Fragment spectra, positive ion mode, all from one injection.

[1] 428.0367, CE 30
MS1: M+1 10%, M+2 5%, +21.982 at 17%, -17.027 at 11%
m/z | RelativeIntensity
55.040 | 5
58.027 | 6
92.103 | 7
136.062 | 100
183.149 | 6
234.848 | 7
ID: [M+H]+ of C10H15N5O10P2; probably Adenosine 3',5'-diphosphate, Nc1ncnc2c1ncn2C1OC(COP(=O)(O)O)C(OP(=O)(O)O)C1O or a near isomer. Eluted at 0.8 min.
Possible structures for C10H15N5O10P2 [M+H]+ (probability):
0.30 Adenosine 5'-diphosphate, Nc1ncnc2c1ncn2C1OC(COP(=O)(O)OP(=O)(O)O)C(O)C1O
0.07 Adenosine 3',5'-diphosphate, Nc1ncnc2c1ncn2C1OC(COP(=O)(O)O)C(OP(=O)(O)O)C1O
0.06 adenosine-2'-5'-diphosphate, Nc1ncnc2c1ncn2C1OC(COP(=O)(O)O)C(O)C1OP(=O)(O)O
0.57 other

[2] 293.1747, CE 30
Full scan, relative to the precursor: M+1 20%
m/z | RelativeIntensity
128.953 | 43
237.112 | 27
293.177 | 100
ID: Best ion formula, uncertain: C17H25O4+. This scan alone may not settle the call. Eluted at 0.8 min.

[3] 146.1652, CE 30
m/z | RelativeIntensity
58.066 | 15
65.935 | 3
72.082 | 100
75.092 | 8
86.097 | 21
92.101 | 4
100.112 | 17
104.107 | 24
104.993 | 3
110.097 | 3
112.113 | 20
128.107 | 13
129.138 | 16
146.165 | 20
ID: [M+H]+ of C7H19N3; best candidate, uncertain: spermidine, NCCCCNCCCN. The spectrum may be mixed. Eluted at 0.8 min.
Annotated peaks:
58.066: C3H8N+ loss of C4H12N2
72.082: C4H10N+ loss of C3H10N2
75.092: C3H11N2+ loss of C4H9N
86.097: C5H12N+ loss of C2H8N2
100.112: C6H14N+ loss of CH6N2
129.138: C7H17N2+ loss of NH3
146.165: C7H20N3+ precursor
Possible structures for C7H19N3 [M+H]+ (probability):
0.58 spermidine, NCCCCNCCCN
0.42 other

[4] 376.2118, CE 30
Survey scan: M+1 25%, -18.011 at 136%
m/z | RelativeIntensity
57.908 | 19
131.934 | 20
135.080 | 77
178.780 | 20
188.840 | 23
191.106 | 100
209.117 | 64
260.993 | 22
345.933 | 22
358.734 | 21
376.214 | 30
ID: Ion formula C21H30NO5+; adduct and structure open. This scan alone may not settle the call. Eluted at 0.8 min.

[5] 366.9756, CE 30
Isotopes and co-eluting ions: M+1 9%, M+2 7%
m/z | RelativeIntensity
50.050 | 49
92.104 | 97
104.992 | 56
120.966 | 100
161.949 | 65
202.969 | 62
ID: Reads as salt cluster ion (C6H12O10PNa4+). This scan alone may not settle the call. Eluted at 0.8 min.

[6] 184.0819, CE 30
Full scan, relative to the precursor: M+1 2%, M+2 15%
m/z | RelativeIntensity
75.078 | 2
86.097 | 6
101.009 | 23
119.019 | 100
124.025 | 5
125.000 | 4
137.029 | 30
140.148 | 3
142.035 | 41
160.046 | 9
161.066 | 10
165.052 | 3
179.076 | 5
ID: Reads as magnesium adduct ion (MgC7H14NO3+). Eluted at 0.9 min.

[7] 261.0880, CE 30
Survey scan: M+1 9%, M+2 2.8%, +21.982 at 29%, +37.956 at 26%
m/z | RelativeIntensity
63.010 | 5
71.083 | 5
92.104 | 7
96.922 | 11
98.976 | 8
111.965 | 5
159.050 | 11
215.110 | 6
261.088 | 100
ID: Ion formula C8H18N2NaO4S+; adduct and structure open. Another ion of the same compound would help confirm this. Eluted at 0.9 min.

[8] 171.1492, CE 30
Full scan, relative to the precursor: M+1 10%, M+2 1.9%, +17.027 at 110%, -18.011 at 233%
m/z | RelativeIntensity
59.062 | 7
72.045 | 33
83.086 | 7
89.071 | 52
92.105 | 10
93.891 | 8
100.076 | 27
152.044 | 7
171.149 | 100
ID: Tentatively 3-Cyclohexyl-1,1-dimethylurea, CN(C)C(=O)NC1CCCCC1 or a related isomer (C9H18N2O, [M+H]+). Eluted at 0.9 min.
Annotated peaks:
72.045: C3H6NO+ loss of C6H13N
83.086: C6H11+ loss of C3H8N2O
89.071: C3H9N2O+ loss of C6H10
100.076: C5H10NO+ loss of C4H9N
171.149: C9H19N2O+ precursor
Possible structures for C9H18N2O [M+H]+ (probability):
0.38 3-Cyclohexyl-1,1-dimethylurea, CN(C)C(=O)NC1CCCCC1
0.62 other

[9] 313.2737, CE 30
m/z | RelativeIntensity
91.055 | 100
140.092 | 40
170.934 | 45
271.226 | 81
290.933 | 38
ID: Best ion formula, uncertain: C19H37O3+. The spectrum may be mixed. Eluted at 0.9 min.

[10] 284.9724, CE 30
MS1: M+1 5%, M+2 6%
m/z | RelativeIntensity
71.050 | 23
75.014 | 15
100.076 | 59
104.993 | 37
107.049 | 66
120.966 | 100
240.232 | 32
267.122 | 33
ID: Reads as salt cluster ion (C6H9O6Na3K+). Eluted at 0.9 min.

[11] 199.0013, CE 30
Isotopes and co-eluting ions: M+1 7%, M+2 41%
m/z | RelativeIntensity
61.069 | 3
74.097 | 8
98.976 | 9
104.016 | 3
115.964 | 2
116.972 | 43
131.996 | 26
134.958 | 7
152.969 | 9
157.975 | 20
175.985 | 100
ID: Likely inorganic or metal-containing ion. Eluted at 0.9 min.

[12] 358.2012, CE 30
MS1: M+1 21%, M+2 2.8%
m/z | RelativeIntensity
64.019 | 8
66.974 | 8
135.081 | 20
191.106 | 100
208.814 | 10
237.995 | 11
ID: Ion formula C21H28NO4+; adduct and structure open. Eluted at 0.9 min.

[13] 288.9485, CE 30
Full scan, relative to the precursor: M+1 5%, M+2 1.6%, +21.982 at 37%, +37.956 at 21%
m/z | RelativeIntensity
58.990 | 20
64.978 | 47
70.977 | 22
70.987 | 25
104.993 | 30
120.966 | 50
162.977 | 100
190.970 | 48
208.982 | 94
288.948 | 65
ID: Ion formula C3H8NaO10P2+; adduct and structure open. This scan alone may not settle the call. Eluted at 0.9 min.
Annotated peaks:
162.977: C2H5NaO5P+
208.982: C3H7NaO7P+ loss of HPO3
288.948: C3H8NaO10P2+ precursor
Possible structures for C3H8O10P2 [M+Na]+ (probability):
0.29 1,3-Bisphosphoglyceric acid, O=C(OP(=O)(O)O)C(O)COP(=O)(O)O
0.23 2,3-Bisphosphoglyceric acid, O=C(O)C(COP(=O)(O)O)OP(=O)(O)O
0.48 other

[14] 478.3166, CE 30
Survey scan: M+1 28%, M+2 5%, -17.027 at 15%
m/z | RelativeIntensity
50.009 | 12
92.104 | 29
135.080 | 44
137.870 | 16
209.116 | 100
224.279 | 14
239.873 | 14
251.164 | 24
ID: Best ion formula, uncertain: C27H44NO6+. This scan alone may not settle the call. Eluted at 0.9 min.

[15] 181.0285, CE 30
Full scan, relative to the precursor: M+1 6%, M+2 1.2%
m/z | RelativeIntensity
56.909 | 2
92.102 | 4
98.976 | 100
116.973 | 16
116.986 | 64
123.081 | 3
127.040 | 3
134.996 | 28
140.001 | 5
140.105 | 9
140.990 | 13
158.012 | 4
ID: Likely inorganic or metal-containing ion. Eluted at 0.9 min.

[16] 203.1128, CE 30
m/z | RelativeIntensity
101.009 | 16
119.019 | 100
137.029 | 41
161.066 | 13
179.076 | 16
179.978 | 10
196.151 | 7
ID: Reads as magnesium adduct ion (MgC8H19O4+). The spectrum may be mixed. Eluted at 0.9 min.

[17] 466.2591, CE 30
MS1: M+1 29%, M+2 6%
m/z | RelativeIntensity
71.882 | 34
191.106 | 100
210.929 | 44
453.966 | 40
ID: Ion formula C28H36NO5+; adduct and structure open. This scan alone may not settle the call. Some main peaks are unassigned, so the spectrum may be mixed. Eluted at 0.9 min.

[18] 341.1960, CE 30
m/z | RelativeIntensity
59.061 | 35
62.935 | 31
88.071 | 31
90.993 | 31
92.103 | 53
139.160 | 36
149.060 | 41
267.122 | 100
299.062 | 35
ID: Ion formula C18H29O6+; adduct and structure open. This scan alone may not settle the call. Some main peaks are unassigned, so the spectrum may be mixed. The spectrum may be mixed. Eluted at 0.9 min.

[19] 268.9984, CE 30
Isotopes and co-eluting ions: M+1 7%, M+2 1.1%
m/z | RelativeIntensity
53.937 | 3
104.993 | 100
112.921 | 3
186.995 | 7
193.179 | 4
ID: Reads as salt cluster ion (C6H9O6Na4+). This scan alone may not settle the call. Eluted at 0.9 min.

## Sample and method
Organism: Homo sapiens
MS platform: Thermo Q Exactive Orbitrap
Extract: MeOH:MeCN:H2O (5:3:2)
Method: lipidomics, positive mode
Material: cultured CD34+-derived reticulocytes
Data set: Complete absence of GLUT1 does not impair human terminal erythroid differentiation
